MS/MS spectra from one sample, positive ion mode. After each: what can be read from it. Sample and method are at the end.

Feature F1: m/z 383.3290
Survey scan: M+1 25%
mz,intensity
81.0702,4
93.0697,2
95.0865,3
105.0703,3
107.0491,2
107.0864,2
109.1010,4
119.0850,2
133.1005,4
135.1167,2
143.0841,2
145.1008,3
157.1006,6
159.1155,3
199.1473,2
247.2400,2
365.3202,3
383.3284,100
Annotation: Tentatively alfacalcidol, C=C1C(=CC=C2CCCC3(C)C2CCC3C(C)CCCC(C)C)CC(O)CC1O or a related isomer (C27H44O2, [M+H-H2O]+). RT = 13.1 min CE 15.
Annotated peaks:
  383.3284 = C27H43O+ (precursor)
  365.3202 = C27H41+ loss of H2O
  247.2400 = C18H31+ loss of C9H12O
  199.1473 = C15H19+ loss of C12H24O
  159.1155 = C12H15+
  157.1006 = C12H13+
  145.1008 = C11H13+
  143.0841 = C11H11+
  135.1167 = C10H15+
  133.1005 = C10H13+
  119.0850 = C9H11+
  109.1010 = C8H13+
  107.0864 = C8H11+
  107.0491 = C7H7O+
  105.0703 = C8H9+
  95.0865 = C7H11+
  93.0697 = C7H9+
  81.0702 = C6H9+
Possible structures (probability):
  0.28 alfacalcidol, C=C1C(=CC=C2CCCC3(C)C2CCC3C(C)CCCC(C)C)CC(O)CC1O as [M+H-H2O]+
  0.07 C=C1C(=CC=C2CCCC3(C)C2CCC3C(C)CCCC(C)C)CCC(O)C1O as [M+H-H2O]+
  0.06 3,5-cholestadien-7-one, CC(C)CCCC(C)C1CCC2C3C(=O)C=C4C=CCCC4(C)C3CCC12C as [M+H]+
  0.05 C=C1CCC(O)(O)CC1=CC=C1CCCC2(C)C1CCC2C(C)CCCC(C)C as [M+H-H2O]+
  0.05 C=C1CCC(OO)CC1=CC=C1CCCC2(C)C1CCC2C(C)CCCC(C)C as [M+H-H2O]+
  0.49 other

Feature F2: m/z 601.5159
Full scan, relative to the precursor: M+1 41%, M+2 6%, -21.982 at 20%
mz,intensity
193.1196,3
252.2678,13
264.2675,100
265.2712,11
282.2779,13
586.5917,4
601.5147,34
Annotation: Tentative formulas, best first: C34H69N2O6+, score 0.19. RT = 12.8 min CE 15.

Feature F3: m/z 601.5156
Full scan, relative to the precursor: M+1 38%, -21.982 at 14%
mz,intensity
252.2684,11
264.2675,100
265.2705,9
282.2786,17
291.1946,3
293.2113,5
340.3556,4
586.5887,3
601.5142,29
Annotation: Tentative formulas, best first: C34H69N2O6+, score 0.39. RT = 12.9 min CE 15.

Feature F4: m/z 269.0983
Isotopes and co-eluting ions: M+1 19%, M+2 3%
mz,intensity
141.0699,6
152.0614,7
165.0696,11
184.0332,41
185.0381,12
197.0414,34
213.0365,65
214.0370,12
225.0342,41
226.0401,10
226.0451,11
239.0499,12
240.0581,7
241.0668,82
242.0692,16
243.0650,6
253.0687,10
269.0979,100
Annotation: Likely 2,4-Diethyl-thioxanthen-9-one, CCc1cc(CC)c2sc3ccccc3c(=O)c2c1 (C17H16OS, [M+H]+). Class: Benzothiophenes. A better scan would help confirm this. RT = 13.1 min CE 15.
Annotated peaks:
  269.0979 = C17H17OS+ (precursor)
  253.0687 = C16H13OS+ loss of CH4
  241.0668 = C15H13OS+ loss of C2H4
  239.0499 = C15H11OS+ loss of C2H6
  225.0342 = C14H9OS+ loss of C3H8
  213.0365 = C13H9OS+ loss of C4H8
  197.0414 = C13H9S+ loss of C4H8O
  165.0696 = C13H9+ loss of C4H8OS
  141.0699 = C11H9+ loss of C6H8OS
Possible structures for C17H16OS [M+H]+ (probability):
  0.74 2,4-Diethyl-thioxanthen-9-one, CCc1cc(CC)c2sc3ccccc3c(=O)c2c1
  0.26 other

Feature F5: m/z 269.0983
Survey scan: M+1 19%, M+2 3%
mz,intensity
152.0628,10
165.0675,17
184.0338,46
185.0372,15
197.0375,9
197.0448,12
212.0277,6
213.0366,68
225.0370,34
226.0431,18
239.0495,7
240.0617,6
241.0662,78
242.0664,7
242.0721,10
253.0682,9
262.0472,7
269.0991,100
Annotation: [M+H]+ of C17H16OS; best candidate, uncertain: 2,4-Diethyl-thioxanthen-9-one, CCc1cc(CC)c2sc3ccccc3c(=O)c2c1. A better scan would help confirm this. RT = 13.1 min CE 15.
Annotated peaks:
  269.0991 = C17H17OS+ (precursor)
  253.0682 = C16H13OS+ loss of CH4
  241.0662 = C15H13OS+ loss of C2H4
  239.0495 = C15H11OS+ loss of C2H6
  225.0370 = C14H9OS+ loss of C3H8
  213.0366 = C13H9OS+ loss of C4H8
  165.0675 = C13H9+ loss of C4H8OS
Possible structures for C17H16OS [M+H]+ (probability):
  0.68 2,4-Diethyl-thioxanthen-9-one, CCc1cc(CC)c2sc3ccccc3c(=O)c2c1
  0.32 other

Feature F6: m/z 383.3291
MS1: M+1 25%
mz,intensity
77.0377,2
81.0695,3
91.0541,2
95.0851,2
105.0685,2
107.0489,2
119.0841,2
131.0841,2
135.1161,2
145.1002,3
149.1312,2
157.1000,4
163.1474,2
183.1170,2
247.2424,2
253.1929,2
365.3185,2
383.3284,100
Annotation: Tentatively alfacalcidol, C=C1C(=CC=C2CCCC3(C)C2CCC3C(C)CCCC(C)C)CC(O)CC1O or a related isomer (C27H44O2, [M+H-H2O]+). RT = 12.8 min CE 15.
Annotated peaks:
  383.3284 = C27H43O+ (precursor)
  365.3185 = C27H41+ loss of H2O
  253.1929 = C19H25+ loss of C8H18O
  247.2424 = C18H31+ loss of C9H12O
  183.1170 = C14H15+
  163.1474 = C12H19+
  157.1000 = C12H13+
  149.1312 = C11H17+
  145.1002 = C11H13+
  135.1161 = C10H15+
  131.0841 = C10H11+
  119.0841 = C9H11+
  107.0489 = C7H7O+
  105.0685 = C8H9+
  95.0851 = C7H11+
  91.0541 = C7H7+
  81.0695 = C6H9+
  77.0377 = C6H5+
Possible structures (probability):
  0.39 alfacalcidol, C=C1C(=CC=C2CCCC3(C)C2CCC3C(C)CCCC(C)C)CC(O)CC1O as [M+H-H2O]+
  0.10 CC(C)CCCC(C)C1CCC2C3=CC=C4CC(O)C=CC4(C)C3CCC21C as [M+H]+
  0.05 C=C1CCC(O)(O)CC1=CC=C1CCCC2(C)C1CCC2C(C)CCCC(C)C as [M+H-H2O]+
  0.04 C=C1CCC(OO)CC1=CC=C1CCCC2(C)C1CCC2C(C)CCCC(C)C as [M+H-H2O]+
  0.03 C=C1C=CC(O)CC1=CC=C1CCCC2(C)C1CCC2C(C)CCCC(C)C as [M+H]+ (in silico)
  0.39 other

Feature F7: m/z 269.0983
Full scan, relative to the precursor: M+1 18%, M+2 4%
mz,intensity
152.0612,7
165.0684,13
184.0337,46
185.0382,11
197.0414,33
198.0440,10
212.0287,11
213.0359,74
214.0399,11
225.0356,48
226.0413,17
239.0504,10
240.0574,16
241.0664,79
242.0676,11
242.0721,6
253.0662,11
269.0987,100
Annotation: [M+H]+ of C17H16OS; best candidate, uncertain: 2,4-Diethyl-thioxanthen-9-one, CCc1cc(CC)c2sc3ccccc3c(=O)c2c1. A better scan would help confirm this. RT = 13.1 min CE 15.
Annotated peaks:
  269.0987 = C17H17OS+ (precursor)
  253.0662 = C16H13OS+ loss of CH4
  241.0664 = C15H13OS+ loss of C2H4
  239.0504 = C15H11OS+ loss of C2H6
  225.0356 = C14H9OS+ loss of C3H8
  213.0359 = C13H9OS+ loss of C4H8
  197.0414 = C13H9S+ loss of C4H8O
  165.0684 = C13H9+ loss of C4H8OS
Possible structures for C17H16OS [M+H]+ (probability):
  0.59 2,4-Diethyl-thioxanthen-9-one, CCc1cc(CC)c2sc3ccccc3c(=O)c2c1
  0.03 1,2-diethylthioxanthen-9-one, CCc1ccc2sc3ccccc3c(=O)c2c1CC
  0.38 other

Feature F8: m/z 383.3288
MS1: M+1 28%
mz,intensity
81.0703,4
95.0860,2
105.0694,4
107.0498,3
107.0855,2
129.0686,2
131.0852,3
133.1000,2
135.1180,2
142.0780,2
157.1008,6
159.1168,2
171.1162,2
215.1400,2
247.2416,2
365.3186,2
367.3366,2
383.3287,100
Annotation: Tentative composition C27H43O+. RT = 13.0 min CE 15.
Annotated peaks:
  383.3287 = C27H43O+ (precursor)
  365.3186 = C27H41+ loss of H2O
  247.2416 = C18H31+ loss of C9H12O
  215.1400 = C15H19O+ loss of C12H24
  171.1162 = C13H15+
  159.1168 = C12H15+
  157.1008 = C12H13+
  135.1180 = C10H15+
  133.1000 = C10H13+
  131.0852 = C10H11+
  129.0686 = C10H9+
  107.0855 = C8H11+
  107.0498 = C7H7O+
  105.0694 = C8H9+
  95.0860 = C7H11+
  81.0703 = C6H9+

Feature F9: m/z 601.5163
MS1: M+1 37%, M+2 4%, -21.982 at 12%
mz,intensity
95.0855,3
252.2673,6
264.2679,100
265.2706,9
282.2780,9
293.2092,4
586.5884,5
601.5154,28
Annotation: Tentative composition C39H69O4+. A better scan would help confirm this. Much of the strong signal is not assigned to this ion. RT = 12.7 min CE 15.

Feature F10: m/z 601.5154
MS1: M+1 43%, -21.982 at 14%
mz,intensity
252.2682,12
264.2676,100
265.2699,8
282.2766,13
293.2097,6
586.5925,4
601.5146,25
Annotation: Tentative composition C39H69O4+. A better scan would help confirm this. Much of the strong signal is not assigned to this ion. RT = 13.1 min CE 15.

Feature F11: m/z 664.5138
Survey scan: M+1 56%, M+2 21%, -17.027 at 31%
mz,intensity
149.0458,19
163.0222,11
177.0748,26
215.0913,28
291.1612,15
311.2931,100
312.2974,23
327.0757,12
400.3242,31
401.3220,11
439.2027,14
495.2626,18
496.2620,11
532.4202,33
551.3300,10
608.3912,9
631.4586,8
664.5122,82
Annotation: Not annotated. RT = 12.8 min CE 15.

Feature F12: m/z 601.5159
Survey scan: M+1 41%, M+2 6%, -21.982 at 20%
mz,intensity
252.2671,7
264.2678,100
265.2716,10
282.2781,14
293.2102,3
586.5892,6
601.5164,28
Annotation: Tentative formulas, best first: C34H69N2O6+, score 0.11. RT = 12.8 min CE 15.

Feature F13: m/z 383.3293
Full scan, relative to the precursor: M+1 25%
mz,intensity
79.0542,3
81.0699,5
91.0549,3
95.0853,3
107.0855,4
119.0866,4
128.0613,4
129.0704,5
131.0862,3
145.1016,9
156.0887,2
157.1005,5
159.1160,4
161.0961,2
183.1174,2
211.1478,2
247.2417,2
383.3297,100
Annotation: Tentative composition C27H43O+. RT = 12.7 min CE 15.
Annotated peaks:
  383.3297 = C27H43O+ (precursor)
  247.2417 = C18H31+ loss of C9H12O
  211.1478 = C16H19+ loss of C11H24O
  183.1174 = C14H15+
  161.0961 = C11H13O+
  159.1160 = C12H15+
  157.1005 = C12H13+
  145.1016 = C11H13+
  131.0862 = C10H11+
  129.0704 = C10H9+
  119.0866 = C9H11+
  107.0855 = C8H11+
  95.0853 = C7H11+
  91.0549 = C7H7+
  81.0699 = C6H9+
  79.0542 = C6H7+

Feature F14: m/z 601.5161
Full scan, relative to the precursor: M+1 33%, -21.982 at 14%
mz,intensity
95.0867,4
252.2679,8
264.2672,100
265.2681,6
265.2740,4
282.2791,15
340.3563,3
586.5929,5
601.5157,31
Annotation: Tentative formulas, best first: C34H69N2O6+, score 0.12. RT = 12.9 min CE 15.

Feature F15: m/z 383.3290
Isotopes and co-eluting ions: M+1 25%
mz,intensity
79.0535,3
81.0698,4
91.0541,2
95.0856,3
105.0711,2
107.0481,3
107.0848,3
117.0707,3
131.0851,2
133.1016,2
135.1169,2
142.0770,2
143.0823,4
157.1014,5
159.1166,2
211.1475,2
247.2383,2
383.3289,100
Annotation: Tentatively alfacalcidol, C=C1C(=CC=C2CCCC3(C)C2CCC3C(C)CCCC(C)C)CC(O)CC1O or a related isomer (C27H44O2, [M+H-H2O]+). RT = 12.8 min CE 15.
Annotated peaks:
  383.3289 = C27H43O+ (precursor)
  247.2383 = C18H31+ loss of C9H12O
  211.1475 = C16H19+ loss of C11H24O
  159.1166 = C12H15+
  157.1014 = C12H13+
  135.1169 = C10H15+
  133.1016 = C10H13+
  131.0851 = C10H11+
  117.0707 = C9H9+
  107.0848 = C8H11+
  107.0481 = C7H7O+
  105.0711 = C8H9+
  95.0856 = C7H11+
  91.0541 = C7H7+
  81.0698 = C6H9+
  79.0535 = C6H7+
Possible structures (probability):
  0.40 alfacalcidol, C=C1C(=CC=C2CCCC3(C)C2CCC3C(C)CCCC(C)C)CC(O)CC1O as [M+H-H2O]+
  0.11 CC(C)CCCC(C)C1CCC2C3=CC=C4CC(O)C=CC4(C)C3CCC21C as [M+H]+
  0.10 C=C1C(O)CC(=CC=C2CCCC3(C)C2CCC3C(C)CCCC(C)C)CC1O as [M+H-H2O]+
  0.06 C=C1CC(O)C(O)CC1=CC=C1CCCC2(C)C1CCC2C(C)CCCC(C)C as [M+H-H2O]+
  0.05 C=C1CCC(O)CC1=CC(O)=C1CCCC2(C)C1CCC2C(C)CCCC(C)C as [M+H-H2O]+
  0.28 other

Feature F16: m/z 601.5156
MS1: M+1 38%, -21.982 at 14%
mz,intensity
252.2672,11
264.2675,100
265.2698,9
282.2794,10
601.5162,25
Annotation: Tentative formulas, best first: C34H69N2O6+, score 0.20. RT = 12.9 min CE 15.

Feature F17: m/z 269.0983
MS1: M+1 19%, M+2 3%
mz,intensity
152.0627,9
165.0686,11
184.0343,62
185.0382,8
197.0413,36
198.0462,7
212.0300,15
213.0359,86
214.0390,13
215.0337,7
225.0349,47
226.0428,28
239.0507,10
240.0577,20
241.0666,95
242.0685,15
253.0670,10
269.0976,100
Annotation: [M+H]+ of C17H16OS; best candidate, uncertain: 2,4-Diethyl-thioxanthen-9-one, CCc1cc(CC)c2sc3ccccc3c(=O)c2c1. A better scan would help confirm this. RT = 13.2 min CE 15.
Annotated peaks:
  269.0976 = C17H17OS+ (precursor)
  253.0670 = C16H13OS+ loss of CH4
  241.0666 = C15H13OS+ loss of C2H4
  239.0507 = C15H11OS+ loss of C2H6
  225.0349 = C14H9OS+ loss of C3H8
  213.0359 = C13H9OS+ loss of C4H8
  197.0413 = C13H9S+ loss of C4H8O
  165.0686 = C13H9+ loss of C4H8OS
Possible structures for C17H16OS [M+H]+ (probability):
  0.54 2,4-Diethyl-thioxanthen-9-one, CCc1cc(CC)c2sc3ccccc3c(=O)c2c1
  0.04 1,2-diethylthioxanthen-9-one, CCc1ccc2sc3ccccc3c(=O)c2c1CC
  0.42 other

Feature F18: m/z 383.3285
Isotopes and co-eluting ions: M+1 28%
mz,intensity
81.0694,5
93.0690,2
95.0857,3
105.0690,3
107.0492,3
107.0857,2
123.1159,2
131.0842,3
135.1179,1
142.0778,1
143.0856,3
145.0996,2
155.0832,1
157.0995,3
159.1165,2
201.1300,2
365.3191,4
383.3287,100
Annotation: Tentatively alfacalcidol, C=C1C(=CC=C2CCCC3(C)C2CCC3C(C)CCCC(C)C)CC(O)CC1O or a related isomer (C27H44O2, [M+H-H2O]+). RT = 12.9 min CE 15.
Annotated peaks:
  383.3287 = C27H43O+ (precursor)
  365.3191 = C27H41+ loss of H2O
  159.1165 = C12H15+
  157.0995 = C12H13+
  155.0832 = C12H11+
  145.0996 = C11H13+
  143.0856 = C11H11+
  135.1179 = C10H15+
  131.0842 = C10H11+
  123.1159 = C9H15+
  107.0857 = C8H11+
  107.0492 = C7H7O+
  105.0690 = C8H9+
  95.0857 = C7H11+
  93.0690 = C7H9+
  81.0694 = C6H9+
Possible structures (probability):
  0.38 alfacalcidol, C=C1C(=CC=C2CCCC3(C)C2CCC3C(C)CCCC(C)C)CC(O)CC1O as [M+H-H2O]+
  0.06 CC(C)CCCC(C)C1CCC2C3=CC=C4CC(O)C=CC4(C)C3CCC21C as [M+H]+
  0.05 C=C1CC(O)C(O)CC1=CC=C1CCCC2(C)C1CCC2C(C)CCCC(C)C as [M+H-H2O]+
  0.05 C=C1CCC(O)(O)CC1=CC=C1CCCC2(C)C1CCC2C(C)CCCC(C)C as [M+H-H2O]+
  0.03 C=C1C=CC(O)CC1=CC=C1CCCC2(C)C1CCC2C(C)CCCC(C)C as [M+H]+ (in silico)
  0.43 other

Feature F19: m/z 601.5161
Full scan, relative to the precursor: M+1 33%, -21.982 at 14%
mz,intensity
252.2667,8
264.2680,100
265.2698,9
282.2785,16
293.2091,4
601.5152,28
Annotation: Tentative formulas, best first: C34H69N2O6+, score 0.15. RT = 12.9 min CE 15.

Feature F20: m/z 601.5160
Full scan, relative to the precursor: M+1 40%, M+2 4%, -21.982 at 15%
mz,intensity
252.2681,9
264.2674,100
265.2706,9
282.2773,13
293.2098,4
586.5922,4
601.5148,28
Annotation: Tentative formulas, best first: C34H69N2O6+, score 0.11. RT = 12.9 min CE 15.

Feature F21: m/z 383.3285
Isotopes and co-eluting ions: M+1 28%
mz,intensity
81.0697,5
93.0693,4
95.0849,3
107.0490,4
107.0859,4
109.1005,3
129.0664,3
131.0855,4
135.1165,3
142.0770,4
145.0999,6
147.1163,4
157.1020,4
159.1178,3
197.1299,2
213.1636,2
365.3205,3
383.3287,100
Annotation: Tentatively alfacalcidol, C=C1C(=CC=C2CCCC3(C)C2CCC3C(C)CCCC(C)C)CC(O)CC1O or a related isomer (C27H44O2, [M+H-H2O]+). RT = 12.9 min CE 15.
Annotated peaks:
  383.3287 = C27H43O+ (precursor)
  365.3205 = C27H41+ loss of H2O
  213.1636 = C16H21+ loss of C11H22O
  197.1299 = C15H17+ loss of C12H26O
  159.1178 = C12H15+
  157.1020 = C12H13+
  147.1163 = C11H15+
  145.0999 = C11H13+
  135.1165 = C10H15+
  131.0855 = C10H11+
  109.1005 = C8H13+
  107.0859 = C8H11+
  107.0490 = C7H7O+
  95.0849 = C7H11+
  93.0693 = C7H9+
  81.0697 = C6H9+
Possible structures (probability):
  0.39 alfacalcidol, C=C1C(=CC=C2CCCC3(C)C2CCC3C(C)CCCC(C)C)CC(O)CC1O as [M+H-H2O]+
  0.03 C=C1C=CC(O)CC1=CC=C1CCCC2(C)C1CCC2C(C)CCCC(C)C as [M+H]+ (in silico)
  0.03 CC(C)CCCC(C)C1CCC2C3=CC=C4CC(=O)CCC4(C)C3CCC21C as [M+H]+
  0.03 C=C1CCC(O)(O)CC1=CC=C1CCCC2(C)C1CCC2C(C)CCCC(C)C as [M+H-H2O]+
  0.52 other

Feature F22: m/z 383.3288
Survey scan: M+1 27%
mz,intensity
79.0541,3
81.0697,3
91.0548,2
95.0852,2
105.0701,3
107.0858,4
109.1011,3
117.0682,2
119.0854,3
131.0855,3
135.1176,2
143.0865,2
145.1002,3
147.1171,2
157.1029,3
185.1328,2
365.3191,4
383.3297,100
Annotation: Tentatively alfacalcidol, C=C1C(=CC=C2CCCC3(C)C2CCC3C(C)CCCC(C)C)CC(O)CC1O or a related isomer (C27H44O2, [M+H-H2O]+). RT = 13.2 min CE 15.
Annotated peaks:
  383.3297 = C27H43O+ (precursor)
  365.3191 = C27H41+ loss of H2O
  185.1328 = C14H17+ loss of C13H26O
  147.1171 = C11H15+
  145.1002 = C11H13+
  143.0865 = C11H11+
  135.1176 = C10H15+
  131.0855 = C10H11+
  119.0854 = C9H11+
  117.0682 = C9H9+
  109.1011 = C8H13+
  107.0858 = C8H11+
  105.0701 = C8H9+
  95.0852 = C7H11+
  91.0548 = C7H7+
  81.0697 = C6H9+
  79.0541 = C6H7+
Possible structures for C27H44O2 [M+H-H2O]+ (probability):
  0.35 alfacalcidol, C=C1C(=CC=C2CCCC3(C)C2CCC3C(C)CCCC(C)C)CC(O)CC1O
  0.19 C=C1CCC(O)CC1=CC=C1C(O)CCC2(C)C1CCC2C(C)CCCC(C)C
  0.10 C=C1C(O)CC(=CC=C2CCCC3(C)C2CCC3C(C)CCCC(C)C)CC1O
  0.05 C=C1C(=CC=C2CCCC3(C)C2CCC3C(C)CCCC(C)C)CCC(O)C1O
  0.04 C=C1CC(O)C(O)CC1=CC=C1CCCC2(C)C1CCC2C(C)CCCC(C)C
  0.27 other

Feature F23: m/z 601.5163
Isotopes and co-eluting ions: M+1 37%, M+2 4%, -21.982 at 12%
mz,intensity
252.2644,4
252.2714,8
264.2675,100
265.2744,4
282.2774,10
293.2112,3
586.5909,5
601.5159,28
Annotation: Tentative composition C39H69O4+. A better scan would help confirm this. Much of the strong signal is not assigned to this ion. RT = 12.8 min CE 15.

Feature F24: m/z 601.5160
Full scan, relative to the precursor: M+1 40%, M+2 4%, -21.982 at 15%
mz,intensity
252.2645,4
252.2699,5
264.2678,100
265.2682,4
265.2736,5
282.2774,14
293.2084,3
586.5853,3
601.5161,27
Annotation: Tentative formulas, best first: C34H69N2O6+, score 0.13. RT = 13.0 min CE 15.

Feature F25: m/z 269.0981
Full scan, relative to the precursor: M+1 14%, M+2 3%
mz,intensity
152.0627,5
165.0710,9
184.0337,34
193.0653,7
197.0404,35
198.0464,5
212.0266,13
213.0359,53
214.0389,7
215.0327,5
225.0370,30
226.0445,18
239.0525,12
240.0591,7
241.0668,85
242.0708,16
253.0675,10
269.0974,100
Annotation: [M+H]+ of C17H16OS; best candidate, uncertain: 2,4-Diethyl-thioxanthen-9-one, CCc1cc(CC)c2sc3ccccc3c(=O)c2c1. A better scan would help confirm this. RT = 13.0 min CE 15.
Annotated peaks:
  269.0974 = C17H17OS+ (precursor)
  253.0675 = C16H13OS+ loss of CH4
  241.0668 = C15H13OS+ loss of C2H4
  239.0525 = C15H11OS+ loss of C2H6
  225.0370 = C14H9OS+ loss of C3H8
  213.0359 = C13H9OS+ loss of C4H8
  197.0404 = C13H9S+ loss of C4H8O
Possible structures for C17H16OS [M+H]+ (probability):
  0.56 2,4-Diethyl-thioxanthen-9-one, CCc1cc(CC)c2sc3ccccc3c(=O)c2c1
  0.44 other

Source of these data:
Acquired on: Waters SYNAPT G2-S
